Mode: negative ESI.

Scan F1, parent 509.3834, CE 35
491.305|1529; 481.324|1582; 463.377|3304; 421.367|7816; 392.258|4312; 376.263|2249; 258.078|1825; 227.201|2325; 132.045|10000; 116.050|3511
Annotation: Precursor loses CH2O2 to 463.377. Ion formula C30H53O6-; adduct and structure open. A better scan would help confirm this. The spectrum may be mixed. Retention time: 3.4 min.

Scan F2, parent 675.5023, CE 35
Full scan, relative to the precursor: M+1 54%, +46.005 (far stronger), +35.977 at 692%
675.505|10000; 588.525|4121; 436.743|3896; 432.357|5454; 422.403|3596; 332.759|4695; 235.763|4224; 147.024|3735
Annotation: Ion formula probably C38H67N4O6-. Another ion of the same compound would help confirm this. Retention time: 3.4 min.

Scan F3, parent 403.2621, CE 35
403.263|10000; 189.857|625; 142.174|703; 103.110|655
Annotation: Ion formula C28H35O2-; adduct and structure open. A better scan would help confirm this. The spectrum may be mixed. Retention time: 3.5 min.

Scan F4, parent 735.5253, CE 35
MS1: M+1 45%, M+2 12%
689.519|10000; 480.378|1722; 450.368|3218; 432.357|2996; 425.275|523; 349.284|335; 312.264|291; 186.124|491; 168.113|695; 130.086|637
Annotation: Precursor loses CH2O2 to 689.519. Ion formula probably C40H71N4O8-. Retention time: 3.5 min.

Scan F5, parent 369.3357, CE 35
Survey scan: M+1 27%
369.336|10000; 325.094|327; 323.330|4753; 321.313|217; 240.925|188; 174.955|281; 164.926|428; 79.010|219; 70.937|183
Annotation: Precursor loses CH2O2 to 323.330. Ion formula C23H45O3-; adduct and structure open. Likely class: Fatty Acyls. A better scan would help confirm this. Retention time: 3.6 min.

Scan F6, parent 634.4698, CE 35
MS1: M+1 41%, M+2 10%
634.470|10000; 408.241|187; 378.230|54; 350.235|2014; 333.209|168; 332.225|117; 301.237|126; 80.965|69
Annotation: Ion formula probably C34H68NO7S-. Likely class: Fatty Acyls. Retention time: 3.6 min.

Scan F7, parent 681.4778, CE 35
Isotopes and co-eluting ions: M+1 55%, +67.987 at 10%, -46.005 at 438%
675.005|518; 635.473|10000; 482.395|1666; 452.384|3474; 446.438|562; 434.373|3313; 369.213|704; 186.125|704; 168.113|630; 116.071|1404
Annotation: Precursor loses CH2O2 to 635.473. Retention time: 3.6 min.

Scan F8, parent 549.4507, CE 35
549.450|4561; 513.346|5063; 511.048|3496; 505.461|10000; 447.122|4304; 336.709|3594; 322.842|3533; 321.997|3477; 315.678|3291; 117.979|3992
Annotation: Precursor loses CO2 to 505.461. Ion formula probably C34H61O5-. A better scan would help confirm this. Some main peaks are unassigned, so the spectrum may be mixed. Retention time: 3.7 min.

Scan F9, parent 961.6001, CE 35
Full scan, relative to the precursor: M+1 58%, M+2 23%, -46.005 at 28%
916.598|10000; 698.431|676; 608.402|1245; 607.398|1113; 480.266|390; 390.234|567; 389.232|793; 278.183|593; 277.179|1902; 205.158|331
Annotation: Ion formula probably C57H85O12-. Retention time: 3.7 min.

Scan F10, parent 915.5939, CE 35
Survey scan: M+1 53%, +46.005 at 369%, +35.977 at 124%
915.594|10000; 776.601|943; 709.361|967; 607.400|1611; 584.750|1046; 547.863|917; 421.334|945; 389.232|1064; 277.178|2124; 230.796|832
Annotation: Tentatively CC(C)(C)c1cc(CCC(=O)OCC(CO)(COC(=O)CCc2cc(C(C)(C)C)c(O)c(C(C)(C)C)c2)COC(=O)CCc2cc(C(C)(C)C)c(O)c(C(C)(C)C)c2)cc(C(C)(C)C)c1O (C56H84O10, [M-H]-). Another ion of the same compound would help confirm this. Retention time: 3.7 min.

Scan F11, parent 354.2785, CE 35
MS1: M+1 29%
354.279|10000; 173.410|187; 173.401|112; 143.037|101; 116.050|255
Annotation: Ion C24H36NO-, likely [M-H]- of C24H37NO; structure open. Retention time: 3.7 min.

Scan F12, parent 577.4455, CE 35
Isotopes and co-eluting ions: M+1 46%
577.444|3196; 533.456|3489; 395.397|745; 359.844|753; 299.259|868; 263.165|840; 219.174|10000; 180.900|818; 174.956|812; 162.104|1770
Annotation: Precursor loses CO2 to 533.456. Ion formula probably C35H61O6-. Retention time: 3.7 min.

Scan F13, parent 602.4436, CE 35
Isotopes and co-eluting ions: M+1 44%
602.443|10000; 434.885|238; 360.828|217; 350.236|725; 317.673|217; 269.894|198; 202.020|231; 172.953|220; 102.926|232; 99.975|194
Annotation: Ion formula probably C33H64NO6S-. A better scan would help confirm this. Retention time: 3.7 min.

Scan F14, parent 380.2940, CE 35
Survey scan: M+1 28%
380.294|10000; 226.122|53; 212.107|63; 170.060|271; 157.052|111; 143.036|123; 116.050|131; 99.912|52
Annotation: Tentative formulas, best first: C26H38NO- (90% of fragment height). The first would be C26H39NO as [M-H]-. Retention time: 3.8 min.

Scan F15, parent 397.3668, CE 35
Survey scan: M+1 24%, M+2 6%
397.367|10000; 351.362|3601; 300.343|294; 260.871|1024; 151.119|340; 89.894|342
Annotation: Precursor loses CH2O2 to 351.362. Ion formula probably C25H49O3-. Likely class: Fatty Acyls. Retention time: 3.8 min.

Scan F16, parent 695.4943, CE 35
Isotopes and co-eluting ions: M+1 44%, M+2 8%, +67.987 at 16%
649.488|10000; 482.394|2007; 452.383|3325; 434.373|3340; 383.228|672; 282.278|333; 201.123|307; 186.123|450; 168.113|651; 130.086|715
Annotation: Precursor loses CH2O2 to 649.488. Ion formula probably C37H67N4O8-. Retention time: 3.8 min.

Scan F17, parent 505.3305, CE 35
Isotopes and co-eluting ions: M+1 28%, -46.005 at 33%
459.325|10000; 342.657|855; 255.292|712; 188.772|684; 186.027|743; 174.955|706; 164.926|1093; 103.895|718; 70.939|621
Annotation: Precursor loses CH2O2 to 459.325. Ion formula probably C33H45O4-. A better scan would help confirm this. Retention time: 3.9 min.

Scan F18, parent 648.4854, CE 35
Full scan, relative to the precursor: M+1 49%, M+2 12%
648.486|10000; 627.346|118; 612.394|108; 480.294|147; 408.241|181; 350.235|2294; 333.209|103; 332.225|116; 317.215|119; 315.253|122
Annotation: Ion formula probably C36H65F3NO5-. Another ion of the same compound would help confirm this. Retention time: 3.9 min.

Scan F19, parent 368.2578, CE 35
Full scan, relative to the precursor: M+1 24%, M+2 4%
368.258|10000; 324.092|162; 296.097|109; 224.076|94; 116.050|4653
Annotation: Ion formula probably C24H34NO2-. Retention time: 3.9 min.

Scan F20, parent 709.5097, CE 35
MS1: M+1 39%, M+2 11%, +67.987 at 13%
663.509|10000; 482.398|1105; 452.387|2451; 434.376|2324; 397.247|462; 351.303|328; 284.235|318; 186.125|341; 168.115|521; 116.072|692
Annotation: Tentative formulas, best first: C38H69N4O8- (95% of fragment height). Retention time: 3.9 min.

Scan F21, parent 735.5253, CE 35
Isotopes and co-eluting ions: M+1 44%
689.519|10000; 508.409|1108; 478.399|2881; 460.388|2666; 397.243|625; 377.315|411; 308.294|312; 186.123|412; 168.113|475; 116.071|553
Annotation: Precursor loses CH2O2 to 689.519. Tentative formulas, best first: C40H71N4O8- (100% of fragment height). Retention time: 4.0 min.

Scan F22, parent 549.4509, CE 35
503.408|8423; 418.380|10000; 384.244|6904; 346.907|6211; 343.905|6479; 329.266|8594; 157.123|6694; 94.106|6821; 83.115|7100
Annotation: Precursor loses C2H6O to 503.408. Ion formula probably C34H61O5-. A better scan would help confirm this. Retention time: 4.0 min.

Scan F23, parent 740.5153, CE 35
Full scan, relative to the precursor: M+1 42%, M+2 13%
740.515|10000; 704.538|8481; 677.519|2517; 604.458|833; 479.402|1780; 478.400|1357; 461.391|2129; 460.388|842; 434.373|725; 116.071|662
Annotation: Precursor loses HCl to 704.538. Retention time: 4.0 min.

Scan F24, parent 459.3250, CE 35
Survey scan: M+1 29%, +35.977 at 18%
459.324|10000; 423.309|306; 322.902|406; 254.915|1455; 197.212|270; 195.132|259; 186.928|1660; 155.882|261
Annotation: Ion formula probably C32H43O2-. Another ion of the same compound would help confirm this. Retention time: 4.0 min.

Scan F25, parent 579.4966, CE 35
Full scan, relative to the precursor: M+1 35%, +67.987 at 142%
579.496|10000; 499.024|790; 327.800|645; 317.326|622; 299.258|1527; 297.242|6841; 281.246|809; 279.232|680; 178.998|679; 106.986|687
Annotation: Ion C36H67O5-, likely [M-H]- of C36H68O5; structure open. Likely class: Fatty Acyls. Retention time: 4.1 min.
Structure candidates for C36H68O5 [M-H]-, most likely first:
- 6% 12-[(Z,12R)-12-hydroxyoctadec-9-enoyl]oxyoctadecanoic acid, CCCCCCC(O)CC=CCCCCCCCC(=O)OC(CCCCCC)CCCCCCCCCCC(=O)O
- 4% 10-[(E)-17-carboxyheptadec-6-en-9-yl]oxyoctadecanoic acid, CCCCCC=CCC(CCCCCCCCC(=O)O)OC(CCCCCCCC)CCCCCCCCC(=O)O
- 90% none of these

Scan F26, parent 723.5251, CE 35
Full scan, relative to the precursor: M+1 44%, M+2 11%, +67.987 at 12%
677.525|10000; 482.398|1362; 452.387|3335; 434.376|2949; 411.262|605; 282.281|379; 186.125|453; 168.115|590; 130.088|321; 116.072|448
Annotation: Ion formula probably C39H71N4O8-. Retention time: 4.1 min.

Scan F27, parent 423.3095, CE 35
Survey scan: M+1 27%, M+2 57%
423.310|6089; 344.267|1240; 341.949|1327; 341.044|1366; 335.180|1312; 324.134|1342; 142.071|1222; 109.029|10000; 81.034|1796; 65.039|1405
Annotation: Ion formula probably C25H43O5-. A better scan would help confirm this. Retention time: 4.1 min.

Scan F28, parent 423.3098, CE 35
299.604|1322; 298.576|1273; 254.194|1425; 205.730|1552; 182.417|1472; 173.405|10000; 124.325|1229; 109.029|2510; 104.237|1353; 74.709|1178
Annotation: Ion formula probably C25H43O5-. A better scan would help confirm this. Some main peaks are unassigned, so the spectrum may be mixed. Retention time: 4.1 min.

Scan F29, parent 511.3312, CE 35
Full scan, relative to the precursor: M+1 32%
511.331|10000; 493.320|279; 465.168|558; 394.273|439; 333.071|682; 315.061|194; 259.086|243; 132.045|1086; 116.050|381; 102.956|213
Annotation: Precursor loses H2O to 493.320. Ion formula probably C34H43N2O2-. Retention time: 4.1 min.

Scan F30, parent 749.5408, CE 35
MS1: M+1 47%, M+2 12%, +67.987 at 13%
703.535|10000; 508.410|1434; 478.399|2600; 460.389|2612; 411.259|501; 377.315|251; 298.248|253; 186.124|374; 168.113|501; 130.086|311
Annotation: Precursor loses CH2O2 to 703.535. Ion formula probably C41H73N4O8-. Retention time: 4.2 min.

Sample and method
Organism or sample type: Homo sapiens
MS platform: Obitrap ID-X Tribrid
Sample: clinical group: deceased body donor; material: tibial bone; method: HILIC, negative ESI, metabolomics; decomposition stage: Skeletonised; time: 834 days post-mortem
Data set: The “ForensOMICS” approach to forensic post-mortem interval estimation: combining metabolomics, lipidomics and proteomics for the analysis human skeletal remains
